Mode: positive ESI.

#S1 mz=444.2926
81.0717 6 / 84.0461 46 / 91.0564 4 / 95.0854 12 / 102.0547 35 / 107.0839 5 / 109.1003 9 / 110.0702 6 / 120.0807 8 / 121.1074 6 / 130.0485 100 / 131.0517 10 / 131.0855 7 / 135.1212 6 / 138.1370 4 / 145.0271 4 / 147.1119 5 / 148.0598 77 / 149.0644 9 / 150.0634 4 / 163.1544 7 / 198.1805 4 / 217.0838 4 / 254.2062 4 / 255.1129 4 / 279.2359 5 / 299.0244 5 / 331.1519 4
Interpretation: [M+H]+ of C23H41NO7; a weak lead is 2-(17-carboxyheptadecanoylamino)pentanedioic acid, O=C(O)CCCCCCCCCCCCCCCCC(=O)NC(CCC(=O)O)C(=O)O or something close to it. A better scan would help confirm this. (p = 0.61). RT 5.3 min.
Ranked candidates for C23H41NO7 [M+H]+: 2-(17-carboxyheptadecanoylamino)pentanedioic acid, O=C(O)CCCCCCCCCCCCCCCCC(=O)NC(CCC(=O)O)C(=O)O 61% | not listed 39%

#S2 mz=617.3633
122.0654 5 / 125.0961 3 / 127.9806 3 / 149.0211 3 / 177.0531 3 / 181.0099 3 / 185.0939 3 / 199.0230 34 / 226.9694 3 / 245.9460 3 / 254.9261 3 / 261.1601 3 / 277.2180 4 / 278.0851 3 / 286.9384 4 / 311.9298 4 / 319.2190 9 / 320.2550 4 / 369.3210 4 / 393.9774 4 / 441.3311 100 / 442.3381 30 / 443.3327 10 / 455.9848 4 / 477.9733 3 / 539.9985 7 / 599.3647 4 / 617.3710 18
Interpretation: Mass differences fit C6H8O6 to 441.3311. C33H54NaO9+; most likely C33H54O9 as [M+Na]+. No structure assigned. (p = 0.78). RT 7.1 min.

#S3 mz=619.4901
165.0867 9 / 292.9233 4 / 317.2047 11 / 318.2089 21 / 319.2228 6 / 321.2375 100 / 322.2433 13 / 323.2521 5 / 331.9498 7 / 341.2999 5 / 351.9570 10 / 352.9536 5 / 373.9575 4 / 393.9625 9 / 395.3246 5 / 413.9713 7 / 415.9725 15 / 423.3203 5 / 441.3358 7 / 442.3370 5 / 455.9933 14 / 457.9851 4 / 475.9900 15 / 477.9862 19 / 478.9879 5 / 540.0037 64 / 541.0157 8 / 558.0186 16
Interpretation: Ion formula C36H68NaO6+; adduct and structure open. Much of the strong signal is not assigned to this ion. RT 6.9 min.

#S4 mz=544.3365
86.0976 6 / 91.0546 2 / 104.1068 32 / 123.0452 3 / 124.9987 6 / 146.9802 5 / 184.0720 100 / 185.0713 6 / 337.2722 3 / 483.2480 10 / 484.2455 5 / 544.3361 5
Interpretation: Likely the lipid LPC 20:4 (C28H50NO7P, [M+H]+). (p = 0.72). RT 6.5 min.

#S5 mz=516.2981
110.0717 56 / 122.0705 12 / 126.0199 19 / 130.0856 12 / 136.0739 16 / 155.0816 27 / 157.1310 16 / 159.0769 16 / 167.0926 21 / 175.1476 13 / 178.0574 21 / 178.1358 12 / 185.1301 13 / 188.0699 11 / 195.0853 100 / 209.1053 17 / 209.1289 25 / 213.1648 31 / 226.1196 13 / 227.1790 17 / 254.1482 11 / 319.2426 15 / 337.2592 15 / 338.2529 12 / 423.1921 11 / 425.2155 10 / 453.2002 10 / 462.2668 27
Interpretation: Mass differences fit 3 H2O to 462.2668. Ion formula probably C26H46NO7S+. Likely class: Steroids and steroid derivatives. (p = 0.54). RT 5.2 min.
Ranked candidates for C26H45NO7S [M+H]+: CC(CCC(=O)NCCS(=O)(=O)O)C1CCC2C3CC(O)C4CC(O)CCC4(C)C3CC(O)C12C 5% | CC(CCC(=O)NCCS(=O)(=O)O)C1CCC2C3(O)CCC4CC(O)CCC4(C)C3CC(O)C12C 4% | taurohyocholic acid, CC(CCC(=O)NCCS(=O)(=O)O)C1CCC2C3C(O)C(O)C4CC(O)CCC4(C)C3CCC12C 3% | not listed 88%

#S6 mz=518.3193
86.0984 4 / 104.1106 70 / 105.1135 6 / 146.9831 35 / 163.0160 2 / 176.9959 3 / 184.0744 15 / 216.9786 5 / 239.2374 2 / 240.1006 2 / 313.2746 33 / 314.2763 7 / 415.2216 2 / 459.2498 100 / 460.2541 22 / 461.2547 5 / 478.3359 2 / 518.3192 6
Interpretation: Ion formula C24H50NNaO7P+; adduct and structure open. A better scan would help confirm this. RT 6.7 min.

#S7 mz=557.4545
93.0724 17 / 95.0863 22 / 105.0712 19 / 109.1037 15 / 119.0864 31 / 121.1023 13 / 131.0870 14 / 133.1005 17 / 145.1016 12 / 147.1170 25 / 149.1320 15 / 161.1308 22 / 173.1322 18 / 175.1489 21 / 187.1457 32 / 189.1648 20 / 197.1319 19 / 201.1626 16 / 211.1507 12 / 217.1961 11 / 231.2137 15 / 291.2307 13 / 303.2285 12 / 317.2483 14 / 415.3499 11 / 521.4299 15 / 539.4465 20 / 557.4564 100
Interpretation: Mass differences fit H2O to 539.4465. Ion formula probably C36H61O4+. A better scan would help confirm this. RT 6.8 min.

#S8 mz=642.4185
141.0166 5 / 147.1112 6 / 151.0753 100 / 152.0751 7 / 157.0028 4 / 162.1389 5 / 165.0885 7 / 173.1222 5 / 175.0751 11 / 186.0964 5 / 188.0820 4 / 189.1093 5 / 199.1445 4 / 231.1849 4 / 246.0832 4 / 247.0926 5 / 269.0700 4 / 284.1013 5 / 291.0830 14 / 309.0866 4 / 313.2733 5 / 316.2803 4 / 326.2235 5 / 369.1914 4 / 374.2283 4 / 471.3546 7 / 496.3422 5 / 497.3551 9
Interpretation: Ion formula probably C34H60NO10+. (p = 0.52). RT 6.5 min.

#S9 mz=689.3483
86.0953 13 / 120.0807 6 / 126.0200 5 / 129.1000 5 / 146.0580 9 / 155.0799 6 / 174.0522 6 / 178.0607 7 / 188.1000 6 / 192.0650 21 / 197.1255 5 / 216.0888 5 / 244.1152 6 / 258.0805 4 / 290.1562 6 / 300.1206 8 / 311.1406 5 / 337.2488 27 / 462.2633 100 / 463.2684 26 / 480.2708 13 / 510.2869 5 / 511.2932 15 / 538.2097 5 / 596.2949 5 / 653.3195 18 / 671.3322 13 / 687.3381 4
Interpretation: Low-mass fragments fit 120.0807 C8H10N+, 86.0953 C5H12N+. RT 5.4 min.

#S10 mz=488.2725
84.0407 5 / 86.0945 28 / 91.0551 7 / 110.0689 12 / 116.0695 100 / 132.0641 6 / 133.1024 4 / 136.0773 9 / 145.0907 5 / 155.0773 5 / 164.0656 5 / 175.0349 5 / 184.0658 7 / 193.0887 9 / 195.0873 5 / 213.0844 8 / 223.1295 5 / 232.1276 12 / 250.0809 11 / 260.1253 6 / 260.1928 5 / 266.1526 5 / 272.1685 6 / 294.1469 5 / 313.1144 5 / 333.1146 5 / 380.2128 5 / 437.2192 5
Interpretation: C26H38N3O6+; most likely C26H37N3O6 as [M+H]+. No structure assigned. Likely class: Carboxylic acids and derivatives. A better scan would help confirm this. (p = 0.71). RT 5.7 min.

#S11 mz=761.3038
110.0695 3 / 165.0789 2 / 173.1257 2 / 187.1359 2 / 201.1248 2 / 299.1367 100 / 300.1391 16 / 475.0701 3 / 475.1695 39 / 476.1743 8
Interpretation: Ion formula probably C39H45N4O12+. (p = 0.69). RT 5.7 min.
Ranked candidates for C39H44N4O12 [M+H]+: Bilirubin glucuronide, C=CC1=C(C)C(=Cc2[nH]c(Cc3[nH]c(C=C4NC(=O)C(C)=C4C=C)c(C)c3CCC(=O)O)c(CCC(=O)OC3OC(C(=O)O)C(O)C(O)C3O)c2C)NC1=O 30% | mono(glucosyluronic acid)bilirubin, C=CC1=C(C)C(=Cc2[nH]c(Cc3[nH]c(C=C4NC(=O)C(C)=C4C=C)c(C)c3CCC(=O)OC3OC(C(=O)O)C(O)C(O)C3O)c(CCC(=O)O)c2C)NC1=O 12% | C=CC1=C(C)C(=Cc2[nH]c(Cc3[nH]c(C=C4NC(=O)C(C)=C4C=C)c(C)c3CCC(=O)O)c(CCC(=O)OC3C(O)OC(C(=O)O)C(O)C3O)c2C)NC1=O 8% | not listed 50%

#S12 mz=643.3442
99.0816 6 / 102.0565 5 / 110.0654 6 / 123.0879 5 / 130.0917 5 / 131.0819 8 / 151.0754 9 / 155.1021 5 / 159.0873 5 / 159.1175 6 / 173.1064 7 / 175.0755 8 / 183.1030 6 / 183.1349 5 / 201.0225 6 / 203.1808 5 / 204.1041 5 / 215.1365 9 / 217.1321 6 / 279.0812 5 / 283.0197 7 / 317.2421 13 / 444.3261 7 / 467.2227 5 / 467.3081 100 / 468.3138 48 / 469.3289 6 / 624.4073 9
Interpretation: Ion formula probably C34H52NaO10+. A better scan would help confirm this. Much of the strong signal is not assigned to this ion. RT 6.0 min.

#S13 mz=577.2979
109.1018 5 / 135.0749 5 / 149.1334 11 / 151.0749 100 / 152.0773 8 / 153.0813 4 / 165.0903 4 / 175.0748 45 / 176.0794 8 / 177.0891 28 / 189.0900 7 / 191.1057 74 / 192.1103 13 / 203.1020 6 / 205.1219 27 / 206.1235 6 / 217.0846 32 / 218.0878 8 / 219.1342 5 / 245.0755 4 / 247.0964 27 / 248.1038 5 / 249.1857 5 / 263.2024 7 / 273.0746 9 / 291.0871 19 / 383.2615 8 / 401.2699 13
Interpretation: Ion formula probably C31H45O10+. (p = 0.63). RT 6.0 min.

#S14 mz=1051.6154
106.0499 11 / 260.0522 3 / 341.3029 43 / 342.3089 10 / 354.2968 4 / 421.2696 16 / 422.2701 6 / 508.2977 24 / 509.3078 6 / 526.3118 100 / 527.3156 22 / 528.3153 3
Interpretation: Ion formula C48H97N2O18P2+; adduct and structure open. Much of the strong signal is not assigned to this ion. RT 7.1 min.

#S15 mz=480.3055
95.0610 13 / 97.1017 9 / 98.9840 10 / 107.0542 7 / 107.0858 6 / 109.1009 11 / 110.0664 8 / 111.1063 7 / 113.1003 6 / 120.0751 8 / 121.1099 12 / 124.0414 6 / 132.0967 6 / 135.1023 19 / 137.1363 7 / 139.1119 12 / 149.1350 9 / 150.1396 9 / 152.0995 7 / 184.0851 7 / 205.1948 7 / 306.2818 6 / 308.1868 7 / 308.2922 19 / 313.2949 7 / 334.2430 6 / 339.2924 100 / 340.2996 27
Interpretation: Ion formula C23H47NO7P+; adduct and structure open. RT 6.6 min.

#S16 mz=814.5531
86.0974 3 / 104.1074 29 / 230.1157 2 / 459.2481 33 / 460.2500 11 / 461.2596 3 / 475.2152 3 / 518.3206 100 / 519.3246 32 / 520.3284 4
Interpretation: Ion formula probably C44H81NO10P+. A better scan would help confirm this. (p = 0.73). RT 6.8 min.

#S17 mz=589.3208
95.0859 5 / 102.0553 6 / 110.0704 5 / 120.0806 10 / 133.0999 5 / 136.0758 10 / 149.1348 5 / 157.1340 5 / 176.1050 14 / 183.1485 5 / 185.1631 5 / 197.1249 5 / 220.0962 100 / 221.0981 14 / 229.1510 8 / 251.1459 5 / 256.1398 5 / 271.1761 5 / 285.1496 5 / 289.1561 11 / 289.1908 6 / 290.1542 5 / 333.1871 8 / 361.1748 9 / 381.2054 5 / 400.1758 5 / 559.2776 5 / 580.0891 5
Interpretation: Low-mass fragments fit 136.0758 C8H10NO+, 120.0806 C8H10N+, 102.0553 C4H8NO2+. RT 5.1 min.

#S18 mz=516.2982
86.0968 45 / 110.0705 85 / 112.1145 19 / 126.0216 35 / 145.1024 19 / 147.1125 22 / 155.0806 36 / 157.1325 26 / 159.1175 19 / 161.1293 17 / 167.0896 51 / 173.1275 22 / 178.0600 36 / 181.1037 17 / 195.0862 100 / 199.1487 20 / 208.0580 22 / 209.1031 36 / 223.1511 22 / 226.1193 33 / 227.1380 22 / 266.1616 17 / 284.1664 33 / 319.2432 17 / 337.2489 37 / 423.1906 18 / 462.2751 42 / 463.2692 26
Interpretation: Ion formula C26H46NO7S+; adduct and structure open. A better scan would help confirm this. RT 5.2 min.

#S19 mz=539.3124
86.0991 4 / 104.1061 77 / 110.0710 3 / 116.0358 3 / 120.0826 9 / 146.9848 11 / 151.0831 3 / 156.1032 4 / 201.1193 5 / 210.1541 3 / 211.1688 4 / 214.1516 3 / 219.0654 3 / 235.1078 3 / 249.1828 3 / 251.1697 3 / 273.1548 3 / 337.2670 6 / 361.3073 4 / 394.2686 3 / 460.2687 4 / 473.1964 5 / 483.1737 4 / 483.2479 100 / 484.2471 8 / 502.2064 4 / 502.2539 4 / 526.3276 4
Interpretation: Mass differences fit C4H8 to 483.2479. Low-mass fragments fit 104.1061 C5H14NO+. Possible markers: 104.1061 (choline). RT 6.5 min.

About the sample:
Source: Mus musculus
Instrument: maXis
Preparation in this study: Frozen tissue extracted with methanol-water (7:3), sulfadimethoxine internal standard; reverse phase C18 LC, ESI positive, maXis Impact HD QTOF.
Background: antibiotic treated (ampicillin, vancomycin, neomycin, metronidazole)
Extract: methanol-water (7:3)
Treatment: vehicle gavage
Method: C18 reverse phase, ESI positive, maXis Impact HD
Material: ileum
Health: healthy
Dataset: Antibiotic Mice All Tissue
MassIVE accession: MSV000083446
